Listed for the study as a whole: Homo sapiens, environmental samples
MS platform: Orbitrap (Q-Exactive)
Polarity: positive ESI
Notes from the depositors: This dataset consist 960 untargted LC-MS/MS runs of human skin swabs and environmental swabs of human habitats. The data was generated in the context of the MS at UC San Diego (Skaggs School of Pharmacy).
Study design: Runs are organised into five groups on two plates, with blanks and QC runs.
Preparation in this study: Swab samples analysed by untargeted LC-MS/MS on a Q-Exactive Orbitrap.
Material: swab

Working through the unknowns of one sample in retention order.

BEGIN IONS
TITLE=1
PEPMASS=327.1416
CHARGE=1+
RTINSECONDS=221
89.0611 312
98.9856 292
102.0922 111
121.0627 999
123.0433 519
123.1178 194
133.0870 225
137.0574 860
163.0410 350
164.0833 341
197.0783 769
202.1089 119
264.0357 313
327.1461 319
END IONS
Best ion formula, uncertain: C14H24NaO7+. This ion alone may not settle the call.
Peaks: 121.0627 C6H10NaO+ | 133.0870 C6H13O3+ | 137.0574 C6H10NaO2+ | 164.0833 C10H12O2+• | 197.0783 C8H14NaO4+ | 327.1461 C14H24NaO7+ precursor

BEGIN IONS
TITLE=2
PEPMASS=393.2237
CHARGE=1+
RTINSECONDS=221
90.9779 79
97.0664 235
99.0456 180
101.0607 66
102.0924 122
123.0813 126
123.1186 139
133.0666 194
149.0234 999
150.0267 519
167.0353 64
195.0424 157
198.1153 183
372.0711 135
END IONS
Best ion formula, uncertain: C20H34NaO6+. A better scan would help confirm this. Much of the strong signal is not assigned to this ion.

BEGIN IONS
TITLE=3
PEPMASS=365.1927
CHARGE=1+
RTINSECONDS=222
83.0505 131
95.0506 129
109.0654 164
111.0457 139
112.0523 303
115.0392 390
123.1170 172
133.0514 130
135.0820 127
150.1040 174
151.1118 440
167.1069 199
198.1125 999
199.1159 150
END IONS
Best ion formula, uncertain: C18H30NaO6+. A better scan would help confirm this.
Peaks: 109.0654 C7H9O+ | 115.0392 C5H7O3+ | 150.1040 C10H14O+• | 151.1118 C10H15O+ | 167.1069 C10H15O2+

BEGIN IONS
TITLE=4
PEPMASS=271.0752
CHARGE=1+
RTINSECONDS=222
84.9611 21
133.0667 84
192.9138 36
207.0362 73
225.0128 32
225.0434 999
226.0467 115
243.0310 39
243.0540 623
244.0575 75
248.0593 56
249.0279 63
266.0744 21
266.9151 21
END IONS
Reads as siloxane background ion.

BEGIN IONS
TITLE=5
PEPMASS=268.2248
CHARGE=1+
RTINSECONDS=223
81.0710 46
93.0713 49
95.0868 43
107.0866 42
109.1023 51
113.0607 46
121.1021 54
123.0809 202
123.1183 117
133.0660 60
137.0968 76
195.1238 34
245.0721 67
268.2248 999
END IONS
Best ion formula, uncertain: C14H31NNaO2+. This ion alone may not settle the call.

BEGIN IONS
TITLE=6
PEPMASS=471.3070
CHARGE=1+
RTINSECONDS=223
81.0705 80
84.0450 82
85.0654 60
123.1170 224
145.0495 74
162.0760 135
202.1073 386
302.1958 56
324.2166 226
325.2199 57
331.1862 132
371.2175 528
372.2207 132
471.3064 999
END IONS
Best ion formula, uncertain: C24H43N2O7+.
Peaks: 81.0705 C6H9+ | 84.0450 C4H6NO+ | 85.0654 C5H9O+ | 145.0495 C6H9O4+ | 162.0760 C6H12NO4+ | 202.1073 C9H16NO4+ | 302.1958 C15H28NO5+ | 324.2166 C18H30NO4+ | 331.1862 C15H27N2O6+ | 371.2175 C18H31N2O6+ | 471.3064 C24H43N2O7+ precursor

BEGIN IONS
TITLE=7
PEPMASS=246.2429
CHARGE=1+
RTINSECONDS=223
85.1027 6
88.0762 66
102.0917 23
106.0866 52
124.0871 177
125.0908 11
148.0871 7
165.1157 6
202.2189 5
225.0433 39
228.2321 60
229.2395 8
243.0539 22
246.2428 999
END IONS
Ion formula C14H32NO2+; adduct and structure open.

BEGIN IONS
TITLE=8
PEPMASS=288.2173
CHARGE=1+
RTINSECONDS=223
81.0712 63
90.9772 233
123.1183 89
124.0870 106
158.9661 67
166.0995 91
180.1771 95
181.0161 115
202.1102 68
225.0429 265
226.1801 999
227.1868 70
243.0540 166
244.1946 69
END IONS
Best ion formula, uncertain: C15H30NO4+.
Peaks: 226.1801 C13H24NO2+ (loss of C2H6O2)

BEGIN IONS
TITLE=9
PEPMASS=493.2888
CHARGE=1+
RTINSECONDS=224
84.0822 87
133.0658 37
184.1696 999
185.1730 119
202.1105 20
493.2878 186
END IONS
Best ion formula, uncertain: C24H42N2NaO7+. A better scan would help confirm this.
Peaks: 184.1696 C11H22NO+ | 493.2878 C24H42N2NaO7+ precursor

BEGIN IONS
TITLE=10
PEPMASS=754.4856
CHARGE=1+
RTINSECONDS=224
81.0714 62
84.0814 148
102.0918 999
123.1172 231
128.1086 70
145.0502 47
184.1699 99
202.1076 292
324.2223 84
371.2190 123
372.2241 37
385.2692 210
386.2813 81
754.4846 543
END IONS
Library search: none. No confident formula. Low-mass fragments fit 102.0918 C5H12NO+, 84.0814 C5H10N+.

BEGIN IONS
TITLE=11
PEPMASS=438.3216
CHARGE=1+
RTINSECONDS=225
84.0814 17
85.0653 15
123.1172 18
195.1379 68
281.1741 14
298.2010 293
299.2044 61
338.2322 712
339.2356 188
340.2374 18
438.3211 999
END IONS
Best ion formula, uncertain: C25H44NO5+. This ion alone may not settle the call.
Peaks: 195.1379 C12H19O2+ | 298.2010 C16H28NO4+ | 338.2322 C19H32NO4+ | 438.3211 C25H44NO5+ precursor

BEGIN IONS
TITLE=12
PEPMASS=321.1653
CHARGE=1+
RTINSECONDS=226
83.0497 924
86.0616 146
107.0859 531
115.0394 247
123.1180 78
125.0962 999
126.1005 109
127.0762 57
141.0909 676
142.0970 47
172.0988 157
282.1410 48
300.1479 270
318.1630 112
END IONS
C13H25N2O7+; most likely C13H21NO7 as [M+NH4]+. No structure assigned. This ion alone may not settle the call.
Peaks: 83.0497 C5H7O+ | 107.0859 C8H11+ | 115.0394 C5H7O3+ | 125.0962 C8H13O+ | 127.0762 C7H11O2+ | 141.0909 C8H13O2+

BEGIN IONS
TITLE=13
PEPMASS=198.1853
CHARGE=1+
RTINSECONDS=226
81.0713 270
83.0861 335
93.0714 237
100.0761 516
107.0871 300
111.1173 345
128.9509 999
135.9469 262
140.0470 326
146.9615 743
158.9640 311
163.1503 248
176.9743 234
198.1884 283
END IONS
Ion formula C12H24NO+; adduct and structure open. A better scan would help confirm this. Much of the strong signal is not assigned to this ion.

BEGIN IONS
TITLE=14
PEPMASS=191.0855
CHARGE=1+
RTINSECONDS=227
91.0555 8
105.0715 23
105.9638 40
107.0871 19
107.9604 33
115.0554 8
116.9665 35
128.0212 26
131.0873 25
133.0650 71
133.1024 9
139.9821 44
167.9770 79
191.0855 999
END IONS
Ion formula C15H11+; adduct and structure open. Possibly formed in the source.

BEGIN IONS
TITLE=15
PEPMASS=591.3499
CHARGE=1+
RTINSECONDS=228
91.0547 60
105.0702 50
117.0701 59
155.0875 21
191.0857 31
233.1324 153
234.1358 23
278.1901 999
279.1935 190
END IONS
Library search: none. No confident formula. Low-mass fragments fit 117.0701 C9H9+, 105.0702 C8H9+, 91.0547 C7H7+.

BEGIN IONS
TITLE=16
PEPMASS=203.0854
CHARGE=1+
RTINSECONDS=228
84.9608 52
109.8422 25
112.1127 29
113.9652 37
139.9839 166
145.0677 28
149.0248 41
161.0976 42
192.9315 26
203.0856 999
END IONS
Reads as inorganic or metal-containing ion. A better scan would help confirm this.

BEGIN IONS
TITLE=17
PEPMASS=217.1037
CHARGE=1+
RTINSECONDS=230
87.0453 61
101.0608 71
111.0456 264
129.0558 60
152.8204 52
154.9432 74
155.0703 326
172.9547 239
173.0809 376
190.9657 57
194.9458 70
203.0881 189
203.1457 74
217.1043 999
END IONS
Reads as inorganic or metal-containing ion. A better scan would help confirm this.

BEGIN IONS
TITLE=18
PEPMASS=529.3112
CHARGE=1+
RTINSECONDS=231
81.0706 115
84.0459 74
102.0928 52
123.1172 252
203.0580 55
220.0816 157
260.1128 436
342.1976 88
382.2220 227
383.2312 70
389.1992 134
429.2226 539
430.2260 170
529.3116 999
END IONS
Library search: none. No confident formula. Low-mass fragments fit 81.0706 C6H9+.

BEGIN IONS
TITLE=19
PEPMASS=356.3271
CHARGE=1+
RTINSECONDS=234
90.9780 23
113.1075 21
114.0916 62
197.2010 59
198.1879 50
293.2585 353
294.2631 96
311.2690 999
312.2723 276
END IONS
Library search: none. Candidate ion formulas, none certain: C20H42N3O2+ 0.63. The first would be C20H41N3O2 as [M+H]+. Assuming C20H42N3O2+: main product ions: 311.2690 C18H35N2O2+, 293.2585 C18H33N2O+, 197.2010 C12H25N2+, 114.0916 C6H12NO+. Mass differences fit C2H7N to 311.2690.

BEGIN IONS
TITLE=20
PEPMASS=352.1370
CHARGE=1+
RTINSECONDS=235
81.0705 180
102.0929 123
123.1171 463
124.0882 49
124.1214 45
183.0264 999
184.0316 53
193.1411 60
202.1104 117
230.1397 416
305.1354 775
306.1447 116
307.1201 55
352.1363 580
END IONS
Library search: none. Candidate ion formulas, none certain: C15H23NNaO7+ 0.16. Low-mass fragments fit 81.0705 C6H9+.

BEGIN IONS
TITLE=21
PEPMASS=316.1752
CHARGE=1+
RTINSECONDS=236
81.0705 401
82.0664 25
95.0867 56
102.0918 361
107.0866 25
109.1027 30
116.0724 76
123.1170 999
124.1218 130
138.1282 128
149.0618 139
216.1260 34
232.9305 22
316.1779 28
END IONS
Best ion formula, uncertain: C15H26NO6+. This spectrum alone may not be enough to confirm it.
Peaks: 81.0705 C6H9+ | 95.0867 C7H11+ | 316.1779 C15H26NO6+ precursor

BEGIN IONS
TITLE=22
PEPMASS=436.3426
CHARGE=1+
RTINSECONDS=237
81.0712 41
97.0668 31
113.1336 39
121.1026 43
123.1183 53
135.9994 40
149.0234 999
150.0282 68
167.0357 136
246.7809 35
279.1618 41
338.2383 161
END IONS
Best ion formula, uncertain: C26H46NO4+. Likely class: Benzene and substituted derivatives. A better scan would help confirm this.
Possible structures for C26H42O4 [M+NH4]+ (probability): Dinonyl phthalate, CCCCCCCCCOC(=O)c1ccccc1C(=O)OCCCCCCCCC, p=0.10 | 2-octadecoxycarbonylbenzoic acid, CCCCCCCCCCCCCCCCCCOC(=O)c1ccccc1C(=O)O, p=0.06 | bis(2-ethylheptyl) benzene-1,2-dicarboxylate, CCCCCC(CC)COC(=O)c1ccccc1C(=O)OCC(CC)CCCCC, p=0.04 | Octyl decyl phthalate, CCCCCCCCCCOC(=O)c1ccccc1C(=O)OCCCCCCCC, p=0.04 | 2-(16-methylheptadecan-7-yloxycarbonyl)benzoic acid, CCCCCCC(CCCCCCCCC(C)C)OC(=O)c1ccccc1C(=O)O, p=0.03 | something else, p=0.73
Peaks: 121.1026 C9H13+ | 149.0234 C8H5O3+

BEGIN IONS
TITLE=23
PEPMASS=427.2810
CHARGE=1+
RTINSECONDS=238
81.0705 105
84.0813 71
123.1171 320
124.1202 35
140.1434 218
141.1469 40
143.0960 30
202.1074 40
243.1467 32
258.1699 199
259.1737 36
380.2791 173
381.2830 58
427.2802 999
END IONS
Best ion formula, uncertain: C22H39N2O6+.
Peaks: 81.0705 C6H9+ | 84.0813 C5H10N+ | 140.1434 C9H18N+ | 202.1074 C9H16NO4+ | 258.1699 C13H24NO4+ | 427.2802 C22H39N2O6+ precursor

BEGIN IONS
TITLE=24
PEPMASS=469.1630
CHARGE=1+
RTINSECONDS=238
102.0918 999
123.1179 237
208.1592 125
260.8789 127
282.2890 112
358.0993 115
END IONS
Best ion formula, uncertain: C24H30KO7+. This ion alone may not settle the call.

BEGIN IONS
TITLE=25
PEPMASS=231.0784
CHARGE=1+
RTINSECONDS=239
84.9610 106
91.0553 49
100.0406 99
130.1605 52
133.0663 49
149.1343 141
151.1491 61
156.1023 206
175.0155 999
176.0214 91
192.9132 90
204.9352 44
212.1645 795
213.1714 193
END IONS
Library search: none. No confident formula. Mass differences fit C4H8 to 175.0155.

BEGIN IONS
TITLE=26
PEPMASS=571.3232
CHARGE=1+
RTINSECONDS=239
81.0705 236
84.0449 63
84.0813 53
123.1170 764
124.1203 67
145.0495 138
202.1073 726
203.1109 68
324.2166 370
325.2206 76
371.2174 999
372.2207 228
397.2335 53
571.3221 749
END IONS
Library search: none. No confident formula. Low-mass fragments fit 84.0813 C5H10N+, 84.0449 C4H6NO+, 81.0705 C6H9+.

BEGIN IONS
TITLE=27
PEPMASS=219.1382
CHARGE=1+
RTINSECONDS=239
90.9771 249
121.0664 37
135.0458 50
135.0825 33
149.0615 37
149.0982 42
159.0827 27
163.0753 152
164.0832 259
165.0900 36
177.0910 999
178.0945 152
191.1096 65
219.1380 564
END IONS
C14H19O2+; most likely C14H18O2 as [M+H]+. No structure assigned.
Possible structures for C14H18O2 [M+H]+ (probability): 2,2,7,7-tetramethyl-3,6-dihydrofuro[3,2-g][1]benzofuran, CC1(C)Cc2ccc3c(c2O1)OC(C)(C)C3, p=0.22 | 2,2-dimethyl-7-(2-methylprop-2-enoxy)-3H-1-benzofuran, C=C(C)COc1cccc2c1OC(C)(C)C2, p=0.16 | 3,8-dimethyl-2,3,4,7,8,9-hexahydropyrano[2,3-g]chromene, CC1COc2cc3c(cc2C1)OCC(C)C3, p=0.06 | something else, p=0.56
Peaks: 163.0753 C10H11O2+ (loss of C4H8) | 164.0832 C10H12O2+• | 177.0910 C11H13O2+ (loss of C3H6) | 219.1380 C14H19O2+ precursor

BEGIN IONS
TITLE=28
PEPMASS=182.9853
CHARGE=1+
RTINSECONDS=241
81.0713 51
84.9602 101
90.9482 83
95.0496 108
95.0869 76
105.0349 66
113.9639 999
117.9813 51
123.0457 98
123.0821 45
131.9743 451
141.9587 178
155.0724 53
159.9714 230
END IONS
Reads as inorganic or metal-containing ion.

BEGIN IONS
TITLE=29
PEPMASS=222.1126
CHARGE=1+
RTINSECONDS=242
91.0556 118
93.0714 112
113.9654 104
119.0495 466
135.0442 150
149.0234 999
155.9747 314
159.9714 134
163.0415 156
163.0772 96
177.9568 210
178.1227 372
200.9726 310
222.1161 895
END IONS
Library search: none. Candidate ion formulas, none certain: C12H16NO3+ 0.30. Mass differences fit CO2 to 178.1227.
